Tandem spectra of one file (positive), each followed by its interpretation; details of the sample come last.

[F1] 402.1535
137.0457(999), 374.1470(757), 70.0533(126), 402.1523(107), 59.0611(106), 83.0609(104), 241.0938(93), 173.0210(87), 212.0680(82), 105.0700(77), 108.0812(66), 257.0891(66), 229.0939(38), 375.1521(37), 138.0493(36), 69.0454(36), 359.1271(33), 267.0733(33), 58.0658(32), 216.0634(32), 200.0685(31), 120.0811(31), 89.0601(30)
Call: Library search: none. Formula: undetermined. Small ions: 137.0457 C5H5N4O+, 108.0812 C7H10N+, 105.0700 C8H9+, 83.0609 C4H7N2+. Observed at 5.7 min.

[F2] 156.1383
98.0969(999) C6H12N+ (C3H6O lost), 58.0659(996) C3H8N+ (C6H10O lost), 156.1382(595) C9H18NO+ (precursor), 114.9526(60), 96.0815(58) C6H10N+ (C3H8O lost), 97.0763(51), 70.0657(46) C4H8N+ (C5H10O lost), 73.0765(33), 81.0704(33), 99.0807(33)
Call: Tentatively Triacetonamine, CC1(C)CC(=O)CC(C)(C)N1 (C9H17NO, [M+H]+). Observed at 5.7 min.
Possible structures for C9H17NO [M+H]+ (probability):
- 0.66 Triacetonamine, CC1(C)CC(=O)CC(C)(C)N1
- 0.34 none of these

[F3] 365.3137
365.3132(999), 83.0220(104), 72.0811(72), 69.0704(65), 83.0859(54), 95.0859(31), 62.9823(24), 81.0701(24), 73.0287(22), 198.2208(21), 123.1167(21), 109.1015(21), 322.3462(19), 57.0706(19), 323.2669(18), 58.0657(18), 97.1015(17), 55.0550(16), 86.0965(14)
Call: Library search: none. Formula: undetermined. Precursor loses C3H6 to 323.2669. Small ions: 123.1167 C9H15+, 109.1015 C8H13+, 97.1015 C7H13+, 95.0859 C7H11+, 86.0965 C5H12N+, 83.0859 C6H11+, 81.0701 C6H9+, 73.0287 C3H5O2+, 72.0811 C4H10N+, 69.0704 C5H9+, 58.0657 C3H8N+. Observed at 5.7 min.

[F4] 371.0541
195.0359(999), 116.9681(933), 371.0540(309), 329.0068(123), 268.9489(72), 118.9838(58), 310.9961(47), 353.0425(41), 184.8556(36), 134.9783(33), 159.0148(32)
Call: Likely metal adduct ion. Observed at 5.7 min.

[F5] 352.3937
352.3934(999) C24H50N+ (precursor), 83.0861(117) C6H11+, 324.1504(114), 97.1016(107) C7H13+, 69.0706(86) C5H9+, 71.0863(58) C5H11+, 57.0707(53) C4H9+, 114.0664(45), 111.1171(41) C8H15+, 85.1017(37) C6H13+, 55.0550(30) C4H7+, 281.1331(26), 123.0239(18), 325.1533(16), 212.0864(14), 191.0980(13), 179.0976(12), 109.0451(12), 138.0713(12), 105.0700(12), 162.0708(11), 253.1129(11), 125.1326(11) C9H17+, 58.0658(10) C3H8N+, 83.0608(10), 266.1084(10), 217.0770(9), 95.0858(9) C7H11+
Call: Tentative composition C24H50N+. Observed at 5.8 min.

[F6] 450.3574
60.0816(999), 149.0233(250) C8H5O3+, 59.0612(183), 71.0863(77) C5H11+, 57.0706(39)
Call: Tentative composition C27H48NO4+. A better scan would help confirm this. Observed at 5.8 min.

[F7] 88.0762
88.0762(999) C4H10NO+ (precursor), 70.0658(292) C4H8N+ (H2O lost), 72.0451(124) C3H6NO+ (CH4 lost), 72.9987(15)
Call: Likely formula C4H9NO ([M+H]+, ion C4H10NO+). Observed at 5.8 min.

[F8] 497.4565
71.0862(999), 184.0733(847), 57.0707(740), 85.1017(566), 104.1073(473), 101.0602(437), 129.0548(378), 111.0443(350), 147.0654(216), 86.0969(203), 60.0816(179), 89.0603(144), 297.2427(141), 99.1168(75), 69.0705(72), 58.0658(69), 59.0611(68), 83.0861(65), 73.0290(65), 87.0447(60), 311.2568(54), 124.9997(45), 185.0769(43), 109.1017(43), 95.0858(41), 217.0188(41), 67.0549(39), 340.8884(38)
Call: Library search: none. Formula: undetermined. Small ions: 147.0654 C6H11O4+, 129.0548 C6H9O3+, 111.0443 C6H7O2+, 104.1073 C5H14NO+, 101.0602 C5H9O2+, 99.1168 C7H15+, 89.0603 C4H9O2+, 87.0447 C4H7O2+, 86.0969 C5H12N+, 85.1017 C6H13+, 83.0861 C6H11+, 73.0290 C3H5O2+, 69.0705 C5H9+. Often a marker: 104.1073 (choline); isomers are possible. Observed at 5.8 min.

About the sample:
Species: Homo sapiens
MS platform: Q-Exactive MS
Study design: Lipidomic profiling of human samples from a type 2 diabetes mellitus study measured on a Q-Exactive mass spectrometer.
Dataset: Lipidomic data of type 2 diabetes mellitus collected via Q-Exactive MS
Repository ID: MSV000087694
